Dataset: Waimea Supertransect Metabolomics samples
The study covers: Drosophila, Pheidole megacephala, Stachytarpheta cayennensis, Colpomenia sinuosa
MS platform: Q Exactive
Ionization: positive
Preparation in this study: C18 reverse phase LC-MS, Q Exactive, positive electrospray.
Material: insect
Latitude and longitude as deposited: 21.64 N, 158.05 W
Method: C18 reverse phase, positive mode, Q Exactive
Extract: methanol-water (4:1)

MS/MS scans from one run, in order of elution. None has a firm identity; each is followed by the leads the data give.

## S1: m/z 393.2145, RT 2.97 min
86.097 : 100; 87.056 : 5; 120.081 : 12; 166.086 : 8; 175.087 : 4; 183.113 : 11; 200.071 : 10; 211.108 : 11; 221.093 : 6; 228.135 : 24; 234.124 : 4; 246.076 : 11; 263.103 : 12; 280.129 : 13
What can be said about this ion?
Tentatively Leu-Asn-Phe, CC(C)CC(N)C(=O)NC(CC(N)=O)C(=O)NC(Cc1ccccc1)C(=O)O or a related isomer (C19H28N4O5, [M+H]+). Class: Polypeptides. Estimated probability 0.52.
Annotated peaks: 263.103 C13H15N2O4+; 246.076 C11H10N4O3+•; 228.135 C10H18N3O3+; 221.093 C11H13N2O3+; 211.108 C10H15N2O3+; 200.071 C12H10NO2+; 183.113 C9H15N2O2+; 175.087 C10H11N2O+; 166.086 C9H12NO2+; 120.081 C8H10N+; 87.056 C3H7N2O+; 86.097 C5H12N+
Possible structures for C19H28N4O5 [M+H]+ (probability): Leu-Asn-Phe, CC(C)CC(N)C(=O)NC(CC(N)=O)C(=O)NC(Cc1ccccc1)C(=O)O, p=30%; Ile-Asn-Phe, CCC(C)C(N)C(=O)NC(CC(N)=O)C(=O)NC(Cc1ccccc1)C(=O)O, p=10%; other, p=60%

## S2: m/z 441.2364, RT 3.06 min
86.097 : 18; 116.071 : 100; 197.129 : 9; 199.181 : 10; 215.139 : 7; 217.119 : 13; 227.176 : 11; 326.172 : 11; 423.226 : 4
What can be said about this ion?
Fragments with one fitting formula: 116.071 C5H10NO2+, 86.097 C5H12N+. Formula candidates: C20H33N4O7+ (89% of fragment height).

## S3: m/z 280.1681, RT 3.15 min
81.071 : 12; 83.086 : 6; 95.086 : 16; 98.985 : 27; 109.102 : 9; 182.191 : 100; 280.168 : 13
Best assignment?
Neutral losses: H3PO4 to 182.191. Fragments with one fitting formula: 109.102 C8H13+, 95.086 C7H11+, 83.086 C6H11+, 81.071 C6H9+.

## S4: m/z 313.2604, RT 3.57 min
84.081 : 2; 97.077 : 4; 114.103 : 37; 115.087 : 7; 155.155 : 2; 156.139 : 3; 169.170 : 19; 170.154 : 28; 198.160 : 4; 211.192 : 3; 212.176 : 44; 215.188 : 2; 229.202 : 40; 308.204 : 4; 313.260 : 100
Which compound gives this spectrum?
Fragments with one fitting formula: 115.087 C5H11N2O+, 114.103 C5H12N3+, 97.077 C5H9N2+.

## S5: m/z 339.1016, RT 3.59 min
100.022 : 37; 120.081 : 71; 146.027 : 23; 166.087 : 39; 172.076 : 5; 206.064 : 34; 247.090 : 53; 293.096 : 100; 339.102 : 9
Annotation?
C15H19N2O5S+; most likely C15H18N2O5S as [M+H]+. No structure assigned. Class: Carboxylic acids and derivatives. Estimated probability 0.98.
Annotated peaks: 339.102 C15H19N2O5S+ precursor; 247.090 C13H15N2OS+ loss of C2H4O4; 206.064 C11H12NOS+; 172.076 C11H10NO+; 166.087 C9H12NO2+; 146.027 C5H8NO2S+; 120.081 C8H10N+; 100.022 C4H6NS+
Possible structures for C15H18N2O5S [M+H]+ (probability): CC1(C(=O)O)NC(C(=O)NC(Cc2ccccc2)C(=O)O)CS1 (in silico), p=18%; CC1(C(=O)NC(Cc2ccccc2)C(=O)O)NC(C(=O)O)CS1 (in silico), p=3%; other, p=79%

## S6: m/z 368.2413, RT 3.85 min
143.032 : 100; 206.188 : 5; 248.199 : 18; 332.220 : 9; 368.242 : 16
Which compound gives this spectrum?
Best ion formula, uncertain: C18H35NNaO5+. Estimated probability 0.74.
Annotated peaks: 368.242 C18H35NNaO5+ precursor; 248.199 C14H27NNaO+; 206.188 C12H25NNa+; 143.032 C4H8NaO4+

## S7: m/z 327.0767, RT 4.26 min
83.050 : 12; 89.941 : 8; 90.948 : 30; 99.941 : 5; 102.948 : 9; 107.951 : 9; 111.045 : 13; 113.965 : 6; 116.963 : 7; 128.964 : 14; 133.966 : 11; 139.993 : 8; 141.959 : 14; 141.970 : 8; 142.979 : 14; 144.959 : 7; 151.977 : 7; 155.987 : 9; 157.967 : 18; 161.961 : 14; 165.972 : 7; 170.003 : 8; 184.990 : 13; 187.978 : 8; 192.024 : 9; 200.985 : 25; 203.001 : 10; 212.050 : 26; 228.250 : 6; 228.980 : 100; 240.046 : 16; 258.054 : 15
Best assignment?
Likely iron adduct ion: FeC13H21NO5+. Estimated probability 0.84.

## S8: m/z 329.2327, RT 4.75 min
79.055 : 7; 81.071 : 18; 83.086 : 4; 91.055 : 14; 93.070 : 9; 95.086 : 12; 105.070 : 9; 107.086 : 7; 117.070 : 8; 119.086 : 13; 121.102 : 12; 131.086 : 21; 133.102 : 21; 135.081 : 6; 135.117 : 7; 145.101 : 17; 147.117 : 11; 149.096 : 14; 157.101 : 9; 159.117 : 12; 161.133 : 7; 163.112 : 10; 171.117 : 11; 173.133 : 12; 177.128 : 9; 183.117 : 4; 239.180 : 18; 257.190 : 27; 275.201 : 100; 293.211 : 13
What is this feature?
Best ion formula, uncertain: C18H33O5+. Estimated probability 0.79.
Annotated peaks: 257.190 C18H25O+ loss of H8O4; 177.128 C12H17O+; 173.133 C13H17+; 171.117 C13H15+; 163.112 C11H15O+; 161.133 C12H17+; 159.117 C12H15+; 157.101 C12H13+; 149.096 C10H13O+; 147.117 C11H15+; 145.101 C11H13+; 135.117 C10H15+; 135.081 C9H11O+; 133.102 C10H13+; 131.086 C10H11+; 121.102 C9H13+; 119.086 C9H11+; 117.070 C9H9+; 107.086 C8H11+; 105.070 C8H9+; 95.086 C7H11+; 93.070 C7H9+; 91.055 C7H7+; 83.086 C6H11+; 81.071 C6H9+; 79.055 C6H7+

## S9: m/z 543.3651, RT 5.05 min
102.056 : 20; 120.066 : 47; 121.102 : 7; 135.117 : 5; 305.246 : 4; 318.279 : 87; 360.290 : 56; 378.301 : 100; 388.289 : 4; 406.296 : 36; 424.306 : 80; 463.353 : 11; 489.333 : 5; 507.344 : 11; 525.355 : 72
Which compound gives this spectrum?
Fragments with one fitting formula: 121.102 C9H13+, 120.066 C4H10NO3+, 102.056 C4H8NO2+.

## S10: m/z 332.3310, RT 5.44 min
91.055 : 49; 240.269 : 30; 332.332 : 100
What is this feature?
Tentatively Benzyl-dimethyl-tetradecylammonium, CCCCCCCCCCCCCC[N+](C)(C)Cc1ccccc1 or a related isomer (C23H42N, [M]+). Class: Benzene and substituted derivatives. Estimated probability 0.66.
Annotated peaks: 332.332 C23H42N+ precursor; 240.269 C16H34N+ loss of C7H8; 91.055 C7H7+
Possible structures (probability): Benzyl-dimethyl-tetradecylammonium, CCCCCCCCCCCCCC[N+](C)(C)Cc1ccccc1 as [M]+, p=66%; N-benzyl-14-methylpentadecan-1-amine, CC(C)CCCCCCCCCCCCCNCc1ccccc1 as [M+H]+, p=3%; other, p=31%

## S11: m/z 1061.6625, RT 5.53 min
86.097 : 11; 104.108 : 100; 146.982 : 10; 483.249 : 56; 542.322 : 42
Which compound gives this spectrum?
Fragments with one fitting formula: 104.108 C5H14NO+, 86.097 C5H12N+.

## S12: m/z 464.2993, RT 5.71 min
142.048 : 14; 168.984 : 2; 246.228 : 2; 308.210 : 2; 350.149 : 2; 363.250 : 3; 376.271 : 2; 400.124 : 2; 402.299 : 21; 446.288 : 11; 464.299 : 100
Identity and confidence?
Best ion formula, uncertain: C24H43NNaO6+. Estimated probability 0.60.
Annotated peaks: 464.299 C24H43NNaO6+ precursor; 402.299 C23H41NNaO3+ loss of CH2O3; 376.271 C19H38NO6+ loss of C5H5Na; 142.048 C4H9NNaO3+

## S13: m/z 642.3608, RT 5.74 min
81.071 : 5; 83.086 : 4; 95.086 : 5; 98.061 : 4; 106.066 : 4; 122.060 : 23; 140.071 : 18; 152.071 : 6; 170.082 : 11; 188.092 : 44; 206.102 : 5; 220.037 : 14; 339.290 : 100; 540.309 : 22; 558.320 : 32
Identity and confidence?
Fragments with one fitting formula: 122.060 C7H8NO+, 95.086 C7H11+. Formula candidates: C31H52N3O11+ (97% of fragment height).
